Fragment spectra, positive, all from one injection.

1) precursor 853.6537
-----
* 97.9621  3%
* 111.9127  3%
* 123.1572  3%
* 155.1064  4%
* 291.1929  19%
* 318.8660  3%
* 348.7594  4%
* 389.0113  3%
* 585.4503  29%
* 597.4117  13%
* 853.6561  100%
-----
Best ion formula, uncertain: C51H90NaO8+. Eluted at 548 s.
Peaks: 853.6561 C51H90NaO8+ (precursor); 597.4117 C35H58NaO6+; 291.1929 C16H28NaO3+; 155.1064 C9H15O2+

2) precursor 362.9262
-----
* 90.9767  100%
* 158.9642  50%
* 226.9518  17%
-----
Likely inorganic or metal-containing ion. (p = 0.80). Eluted at 561 s.

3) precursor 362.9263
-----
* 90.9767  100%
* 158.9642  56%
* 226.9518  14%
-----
Reads as salt cluster ion (C5H5O10Na6+). (p = 0.94). Eluted at 537 s.

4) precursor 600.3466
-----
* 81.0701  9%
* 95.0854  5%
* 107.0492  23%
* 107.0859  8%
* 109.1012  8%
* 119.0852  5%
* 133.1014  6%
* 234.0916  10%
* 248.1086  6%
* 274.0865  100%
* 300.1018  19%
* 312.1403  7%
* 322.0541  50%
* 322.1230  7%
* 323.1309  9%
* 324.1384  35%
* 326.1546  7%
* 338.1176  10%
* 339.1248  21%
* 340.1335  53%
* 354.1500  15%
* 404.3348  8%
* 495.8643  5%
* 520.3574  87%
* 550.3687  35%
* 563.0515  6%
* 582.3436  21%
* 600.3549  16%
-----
Small ions: 133.1014 C10H13+, 109.1012 C8H13+, 107.0859 C8H11+, 107.0492 C7H7O+, 95.0854 C7H11+, 81.0701 C6H9+. Eluted at 535 s.

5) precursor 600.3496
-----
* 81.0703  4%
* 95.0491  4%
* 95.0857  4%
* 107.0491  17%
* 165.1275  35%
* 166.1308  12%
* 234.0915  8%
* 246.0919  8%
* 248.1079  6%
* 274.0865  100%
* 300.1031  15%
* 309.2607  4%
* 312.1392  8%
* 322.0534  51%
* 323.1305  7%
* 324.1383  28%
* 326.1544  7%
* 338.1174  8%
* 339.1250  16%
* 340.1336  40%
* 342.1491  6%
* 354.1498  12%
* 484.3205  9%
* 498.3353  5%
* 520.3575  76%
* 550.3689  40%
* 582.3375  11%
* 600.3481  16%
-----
Mass differences fit H2O to 582.3375. Small ions: 165.1275 C11H17O+, 107.0491 C7H7O+. Eluted at 543 s.

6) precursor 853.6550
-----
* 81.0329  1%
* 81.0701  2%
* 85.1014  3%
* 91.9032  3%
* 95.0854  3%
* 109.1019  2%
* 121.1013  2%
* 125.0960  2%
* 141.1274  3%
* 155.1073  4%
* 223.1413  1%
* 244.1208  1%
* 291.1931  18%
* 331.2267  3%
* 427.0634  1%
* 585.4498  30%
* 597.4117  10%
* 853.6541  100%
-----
Best ion formula, uncertain: C51H90NaO8+. Eluted at 568 s.
Peaks: 853.6541 C51H90NaO8+ (precursor); 597.4117 C35H58NaO6+; 331.2267 C21H31O3+; 291.1931 C16H28NaO3+; 155.1073 C9H15O2+; 141.1274 C9H17O+; 125.0960 C8H13O+; 121.1013 C9H13+; 109.1019 C8H13+; 95.0854 C7H11+; 85.1014 C6H13+; 81.0701 C6H9+; 81.0329 C5H5O+

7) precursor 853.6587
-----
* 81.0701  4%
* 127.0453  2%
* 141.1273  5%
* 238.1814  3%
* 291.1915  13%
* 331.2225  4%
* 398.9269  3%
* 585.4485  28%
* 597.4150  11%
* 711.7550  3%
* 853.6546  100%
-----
Small ions: 141.1273 C9H17O+, 81.0701 C6H9+. Eluted at 551 s.

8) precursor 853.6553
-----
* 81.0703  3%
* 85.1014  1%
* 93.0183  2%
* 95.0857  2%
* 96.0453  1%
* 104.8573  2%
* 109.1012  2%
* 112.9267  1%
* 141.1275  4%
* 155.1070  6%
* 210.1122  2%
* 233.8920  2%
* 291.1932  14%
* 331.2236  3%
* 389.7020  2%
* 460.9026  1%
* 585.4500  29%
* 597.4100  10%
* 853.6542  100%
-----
Best ion formula, uncertain: C51H90NaO8+. Eluted at 563 s.
Peaks: 853.6542 C51H90NaO8+ (precursor); 331.2236 C19H32NaO3+; 291.1932 C16H28NaO3+; 155.1070 C9H15O2+; 141.1275 C9H17O+; 109.1012 C8H13+; 95.0857 C7H11+; 93.0183 C2H5O4+; 85.1014 C6H13+; 81.0703 C6H9+

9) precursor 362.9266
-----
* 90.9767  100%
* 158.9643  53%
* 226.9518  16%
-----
Reads as salt cluster ion (C5H5O10Na6+). (p = 0.94). Eluted at 566 s.

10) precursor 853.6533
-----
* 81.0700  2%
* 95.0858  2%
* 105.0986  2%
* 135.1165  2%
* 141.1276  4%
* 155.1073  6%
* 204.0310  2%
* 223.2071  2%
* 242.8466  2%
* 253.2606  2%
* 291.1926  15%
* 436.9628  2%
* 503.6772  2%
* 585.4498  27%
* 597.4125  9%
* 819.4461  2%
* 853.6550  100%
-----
Best ion formula, uncertain: C51H90NaO8+. Eluted at 561 s.
Peaks: 853.6550 C51H90NaO8+ (precursor); 597.4125 C35H58NaO6+; 291.1926 C16H28NaO3+; 155.1073 C9H15O2+; 141.1276 C9H17O+; 135.1165 C10H15+; 95.0858 C7H11+; 81.0700 C6H9+

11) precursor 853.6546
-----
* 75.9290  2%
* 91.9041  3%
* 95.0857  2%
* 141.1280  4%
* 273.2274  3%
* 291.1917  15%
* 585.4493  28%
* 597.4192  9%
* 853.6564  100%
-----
Small ions: 141.1280 C9H17O+, 95.0857 C7H11+. Eluted at 551 s.

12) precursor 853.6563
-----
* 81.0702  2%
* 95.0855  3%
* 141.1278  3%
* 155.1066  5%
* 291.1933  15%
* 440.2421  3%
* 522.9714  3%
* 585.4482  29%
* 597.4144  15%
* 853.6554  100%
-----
Best ion formula, uncertain: C51H90NaO8+. Eluted at 557 s.
Peaks: 853.6554 C51H90NaO8+ (precursor); 597.4144 C35H58NaO6+; 585.4482 C35H62NaO5+; 291.1933 C16H28NaO3+; 155.1066 C9H15O2+; 141.1278 C9H17O+; 95.0855 C7H11+; 81.0702 C6H9+

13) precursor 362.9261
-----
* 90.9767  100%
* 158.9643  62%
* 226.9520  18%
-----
Reads as salt cluster ion (C5H5O10Na6+). (p = 0.94). Eluted at 532 s.

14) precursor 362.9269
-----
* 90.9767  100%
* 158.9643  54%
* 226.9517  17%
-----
Reads as salt cluster ion (C5H5O10Na6+). (p = 0.94). Eluted at 554 s.

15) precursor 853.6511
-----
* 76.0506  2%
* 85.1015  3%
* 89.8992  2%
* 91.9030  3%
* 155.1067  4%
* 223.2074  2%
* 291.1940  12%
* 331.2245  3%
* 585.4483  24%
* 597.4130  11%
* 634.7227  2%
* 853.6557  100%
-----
Best ion formula, uncertain: C51H90NaO8+. Eluted at 559 s.
Peaks: 853.6557 C51H90NaO8+ (precursor); 597.4130 C35H58NaO6+; 585.4483 C35H62NaO5+; 331.2245 C19H32NaO3+; 291.1940 C16H28NaO3+; 155.1067 C9H15O2+; 85.1015 C6H13+

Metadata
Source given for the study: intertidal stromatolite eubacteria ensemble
MS platform: Q Exactive
Preparation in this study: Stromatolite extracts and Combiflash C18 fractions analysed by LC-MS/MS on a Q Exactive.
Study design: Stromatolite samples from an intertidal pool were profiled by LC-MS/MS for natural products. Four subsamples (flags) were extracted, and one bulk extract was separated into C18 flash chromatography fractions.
This injection: setting: intertidal pool
Data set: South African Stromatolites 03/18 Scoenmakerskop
